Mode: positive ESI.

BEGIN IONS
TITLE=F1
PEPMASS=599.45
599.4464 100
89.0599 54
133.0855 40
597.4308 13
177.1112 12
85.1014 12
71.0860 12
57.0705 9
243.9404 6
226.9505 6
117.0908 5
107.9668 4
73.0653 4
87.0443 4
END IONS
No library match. No confident formula. Low-mass fragments fit 89.0599 C4H9O2+, 87.0443 C4H7O2+, 85.1014 C6H13+, 73.0653 C4H9O+, 71.0860 C5H11+, 57.0705 C4H9+. Possible markers: 89.0599 (polyethylene glycol unit). Retention 1208 s.

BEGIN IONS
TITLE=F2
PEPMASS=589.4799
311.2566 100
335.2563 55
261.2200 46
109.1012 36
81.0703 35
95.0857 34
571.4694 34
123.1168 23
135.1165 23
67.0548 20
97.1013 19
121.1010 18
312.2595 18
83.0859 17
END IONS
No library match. No confident formula. Low-mass fragments fit 135.1165 C10H15+, 123.1168 C9H15+, 121.1010 C9H13+, 109.1012 C8H13+, 97.1013 C7H13+, 95.0857 C7H11+, 83.0859 C6H11+, 81.0703 C6H9+, 67.0548 C5H7+. Retention 1208 s.

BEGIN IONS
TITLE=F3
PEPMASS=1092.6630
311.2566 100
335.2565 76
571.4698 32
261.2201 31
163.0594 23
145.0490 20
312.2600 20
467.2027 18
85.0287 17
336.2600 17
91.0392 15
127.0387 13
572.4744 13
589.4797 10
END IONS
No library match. No confident formula. Low-mass fragments fit 91.0392 C3H7O3+, 85.0287 C4H5O2+. Retention 1208 s.

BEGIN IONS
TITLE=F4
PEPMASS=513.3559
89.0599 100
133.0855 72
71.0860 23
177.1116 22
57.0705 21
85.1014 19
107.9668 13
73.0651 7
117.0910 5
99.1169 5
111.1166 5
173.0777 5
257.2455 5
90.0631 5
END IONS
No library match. No confident formula. Low-mass fragments fit 111.1166 C8H15+, 99.1169 C7H15+, 89.0599 C4H9O2+, 85.1014 C6H13+, 73.0651 C4H9O+, 71.0860 C5H11+, 57.0705 C4H9+. Possible markers: 89.0599 (polyethylene glycol unit). Retention 1210 s.

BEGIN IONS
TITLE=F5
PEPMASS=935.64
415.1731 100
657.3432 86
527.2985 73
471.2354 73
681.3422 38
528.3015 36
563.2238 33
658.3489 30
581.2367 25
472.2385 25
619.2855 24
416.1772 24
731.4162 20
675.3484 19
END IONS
Best ion formula, uncertain: C56H88NO10+. What was isolated is the M+1 isotope of that ion. Retention 1218 s.

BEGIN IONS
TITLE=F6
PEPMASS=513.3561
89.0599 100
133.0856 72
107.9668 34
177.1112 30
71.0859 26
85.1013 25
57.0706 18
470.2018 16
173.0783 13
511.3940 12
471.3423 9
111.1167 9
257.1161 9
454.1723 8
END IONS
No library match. No confident formula. Low-mass fragments fit 111.1167 C8H15+, 89.0599 C4H9O2+, 85.1013 C6H13+, 71.0859 C5H11+, 57.0706 C4H9+. Possible markers: 89.0599 (polyethylene glycol unit). Retention 1221 s.

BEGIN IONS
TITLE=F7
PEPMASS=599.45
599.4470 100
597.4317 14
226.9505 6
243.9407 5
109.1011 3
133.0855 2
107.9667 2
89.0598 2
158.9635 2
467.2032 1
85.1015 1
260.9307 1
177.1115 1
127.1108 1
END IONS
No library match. No confident formula. Low-mass fragments fit 109.1011 C8H13+, 89.0598 C4H9O2+, 85.1015 C6H13+. Retention 1222 s.

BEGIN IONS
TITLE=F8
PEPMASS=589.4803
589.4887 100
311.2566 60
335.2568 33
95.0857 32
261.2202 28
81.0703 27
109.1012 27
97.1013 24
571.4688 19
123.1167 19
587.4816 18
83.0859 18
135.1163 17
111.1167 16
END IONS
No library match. No confident formula. Low-mass fragments fit 123.1167 C9H15+, 111.1167 C8H15+, 109.1012 C8H13+, 97.1013 C7H13+, 95.0857 C7H11+, 83.0859 C6H11+, 81.0703 C6H9+. Retention 1222 s.

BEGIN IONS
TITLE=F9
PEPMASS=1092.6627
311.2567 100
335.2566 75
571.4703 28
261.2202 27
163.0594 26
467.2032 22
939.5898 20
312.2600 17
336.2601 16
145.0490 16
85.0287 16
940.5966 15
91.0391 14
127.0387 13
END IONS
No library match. No confident formula. Low-mass fragments fit 91.0391 C3H7O3+, 85.0287 C4H5O2+. Retention 1223 s.

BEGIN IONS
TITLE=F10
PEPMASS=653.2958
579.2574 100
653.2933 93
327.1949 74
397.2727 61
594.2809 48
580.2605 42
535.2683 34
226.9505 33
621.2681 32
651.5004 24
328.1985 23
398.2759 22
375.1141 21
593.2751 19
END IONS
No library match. No confident formula. Retention 1226 s.

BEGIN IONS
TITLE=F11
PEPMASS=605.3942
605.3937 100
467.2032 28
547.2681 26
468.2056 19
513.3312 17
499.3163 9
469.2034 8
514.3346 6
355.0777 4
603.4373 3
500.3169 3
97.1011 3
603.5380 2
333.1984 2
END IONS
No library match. No confident formula. Low-mass fragments fit 97.1011 C7H13+. Retention 1228 s.

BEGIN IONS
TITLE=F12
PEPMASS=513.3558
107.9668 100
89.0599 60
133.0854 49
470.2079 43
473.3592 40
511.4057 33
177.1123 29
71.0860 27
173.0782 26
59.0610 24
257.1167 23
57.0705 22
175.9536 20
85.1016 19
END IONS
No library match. No confident formula. Low-mass fragments fit 89.0599 C4H9O2+, 85.1016 C6H13+, 71.0860 C5H11+, 59.0610 C2H7N2+, 57.0705 C4H9+. Possible markers: 89.0599 (polyethylene glycol unit). Retention 1228 s.

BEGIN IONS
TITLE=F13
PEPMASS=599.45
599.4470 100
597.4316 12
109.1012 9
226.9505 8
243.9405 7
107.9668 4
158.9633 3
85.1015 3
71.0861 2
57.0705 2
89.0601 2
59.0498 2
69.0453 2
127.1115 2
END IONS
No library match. No confident formula. Low-mass fragments fit 109.1012 C8H13+, 89.0601 C4H9O2+, 85.1015 C6H13+, 71.0861 C5H11+, 69.0453 C3H5N2+, 59.0498 C3H7O+, 57.0705 C4H9+. Possible markers: 89.0601 (polyethylene glycol unit). Retention 1229 s.

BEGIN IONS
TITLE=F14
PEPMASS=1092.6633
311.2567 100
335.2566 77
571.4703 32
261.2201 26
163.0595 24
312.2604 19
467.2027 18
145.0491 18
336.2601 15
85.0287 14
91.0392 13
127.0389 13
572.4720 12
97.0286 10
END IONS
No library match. No confident formula. Low-mass fragments fit 97.0286 C5H5O2+, 91.0392 C3H7O3+, 85.0287 C4H5O2+. Retention 1230 s.

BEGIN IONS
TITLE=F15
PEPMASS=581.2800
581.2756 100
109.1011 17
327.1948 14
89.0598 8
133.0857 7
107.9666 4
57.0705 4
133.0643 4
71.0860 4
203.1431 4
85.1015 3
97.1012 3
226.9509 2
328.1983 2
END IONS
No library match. No confident formula. Low-mass fragments fit 109.1011 C8H13+, 97.1012 C7H13+, 89.0598 C4H9O2+, 85.1015 C6H13+, 71.0860 C5H11+, 57.0705 C4H9+. Possible markers: 89.0598 (polyethylene glycol unit). Retention 1231 s.

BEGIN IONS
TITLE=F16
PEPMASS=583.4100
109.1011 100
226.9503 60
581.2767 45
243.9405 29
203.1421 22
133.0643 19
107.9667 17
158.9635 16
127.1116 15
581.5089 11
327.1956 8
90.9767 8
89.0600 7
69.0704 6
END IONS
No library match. No confident formula. Low-mass fragments fit 109.1011 C8H13+, 89.0600 C4H9O2+, 69.0704 C5H9+. Retention 1233 s.

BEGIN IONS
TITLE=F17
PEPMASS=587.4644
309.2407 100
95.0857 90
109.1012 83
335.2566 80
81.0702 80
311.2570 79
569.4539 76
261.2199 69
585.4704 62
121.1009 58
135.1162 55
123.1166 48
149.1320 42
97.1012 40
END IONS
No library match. No confident formula. Low-mass fragments fit 123.1166 C9H15+, 121.1009 C9H13+, 109.1012 C8H13+, 97.1012 C7H13+, 95.0857 C7H11+, 81.0702 C6H9+. Retention 1236 s.

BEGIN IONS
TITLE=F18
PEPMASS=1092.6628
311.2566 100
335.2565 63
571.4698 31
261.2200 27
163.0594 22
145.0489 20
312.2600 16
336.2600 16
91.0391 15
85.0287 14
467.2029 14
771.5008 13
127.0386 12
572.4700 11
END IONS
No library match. No confident formula. Low-mass fragments fit 91.0391 C3H7O3+, 85.0287 C4H5O2+. Retention 1237 s.

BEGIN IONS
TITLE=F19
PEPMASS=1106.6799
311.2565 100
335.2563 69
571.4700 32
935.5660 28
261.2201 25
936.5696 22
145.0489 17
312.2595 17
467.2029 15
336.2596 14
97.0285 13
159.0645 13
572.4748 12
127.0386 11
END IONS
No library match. No confident formula. Low-mass fragments fit 97.0285 C5H5O2+. Retention 1238 s.

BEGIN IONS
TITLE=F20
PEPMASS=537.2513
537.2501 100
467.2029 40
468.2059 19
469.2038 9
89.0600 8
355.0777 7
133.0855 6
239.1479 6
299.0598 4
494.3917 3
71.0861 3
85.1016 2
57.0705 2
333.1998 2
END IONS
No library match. No confident formula. Low-mass fragments fit 89.0600 C4H9O2+, 85.1016 C6H13+, 71.0861 C5H11+. Possible markers: 89.0600 (polyethylene glycol unit). Retention 1242 s.

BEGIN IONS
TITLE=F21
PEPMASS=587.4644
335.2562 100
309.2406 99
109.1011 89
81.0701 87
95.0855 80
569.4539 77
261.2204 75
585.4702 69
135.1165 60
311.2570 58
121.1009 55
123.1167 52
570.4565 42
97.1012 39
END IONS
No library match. No confident formula. Low-mass fragments fit 135.1165 C10H15+, 123.1167 C9H15+, 121.1009 C9H13+, 109.1011 C8H13+, 97.1012 C7H13+, 95.0855 C7H11+, 81.0701 C6H9+. Retention 1243 s.

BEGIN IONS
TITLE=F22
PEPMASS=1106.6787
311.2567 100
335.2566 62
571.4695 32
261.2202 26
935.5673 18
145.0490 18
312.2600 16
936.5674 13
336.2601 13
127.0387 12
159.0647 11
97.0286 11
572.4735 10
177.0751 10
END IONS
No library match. No confident formula. Low-mass fragments fit 97.0286 C5H5O2+. Retention 1246 s.

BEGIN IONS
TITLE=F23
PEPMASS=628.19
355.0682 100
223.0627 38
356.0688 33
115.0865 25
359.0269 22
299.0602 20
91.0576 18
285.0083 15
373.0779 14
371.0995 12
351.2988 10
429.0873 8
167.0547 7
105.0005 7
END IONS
Likely siloxane background ion. Estimated probability 0.95. Retention 1246 s.

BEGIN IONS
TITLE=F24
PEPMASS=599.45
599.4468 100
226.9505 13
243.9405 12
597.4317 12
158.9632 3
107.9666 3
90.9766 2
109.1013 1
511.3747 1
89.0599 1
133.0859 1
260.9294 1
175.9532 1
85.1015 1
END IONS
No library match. No confident formula. Low-mass fragments fit 109.1013 C8H13+, 89.0599 C4H9O2+, 85.1015 C6H13+. Retention 1247 s.

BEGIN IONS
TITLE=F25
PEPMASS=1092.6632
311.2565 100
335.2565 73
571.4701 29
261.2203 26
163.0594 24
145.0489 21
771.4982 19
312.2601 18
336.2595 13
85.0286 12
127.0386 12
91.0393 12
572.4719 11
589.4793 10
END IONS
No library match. No confident formula. Low-mass fragments fit 91.0393 C3H7O3+, 85.0286 C4H5O2+. Retention 1247 s.

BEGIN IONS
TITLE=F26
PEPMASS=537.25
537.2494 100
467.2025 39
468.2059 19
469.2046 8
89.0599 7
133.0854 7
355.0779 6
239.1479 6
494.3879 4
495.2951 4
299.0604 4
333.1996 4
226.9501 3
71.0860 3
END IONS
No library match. No confident formula. Low-mass fragments fit 89.0599 C4H9O2+, 71.0860 C5H11+. Possible markers: 89.0599 (polyethylene glycol unit). Retention 1250 s.

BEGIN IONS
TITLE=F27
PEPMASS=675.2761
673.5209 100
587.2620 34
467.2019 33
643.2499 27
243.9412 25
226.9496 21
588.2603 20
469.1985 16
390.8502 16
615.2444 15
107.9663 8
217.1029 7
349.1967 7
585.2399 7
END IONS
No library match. No confident formula. Retention 1255 s.

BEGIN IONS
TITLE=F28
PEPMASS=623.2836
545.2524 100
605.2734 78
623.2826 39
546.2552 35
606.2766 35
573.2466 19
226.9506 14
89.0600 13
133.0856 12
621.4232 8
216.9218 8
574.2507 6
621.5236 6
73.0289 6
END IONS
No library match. No confident formula. Low-mass fragments fit 89.0600 C4H9O2+, 73.0289 C3H5O2+. Retention 1256 s.

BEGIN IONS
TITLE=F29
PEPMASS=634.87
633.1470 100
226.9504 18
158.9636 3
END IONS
Likely inorganic or metal-containing ion. This scan alone may not settle the call. Estimated probability 0.77. Retention 1258 s.

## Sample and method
Species: Nostoc punctiforme
Acquired on: Q Exactive
Preparation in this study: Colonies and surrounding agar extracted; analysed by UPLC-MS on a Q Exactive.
Genotype: pks2 knockout
Strain: ATCC 29133 (PCC 73102)
Extract: agar surrounding colonies
Study: Nostoc punctiforme ATCC 29133
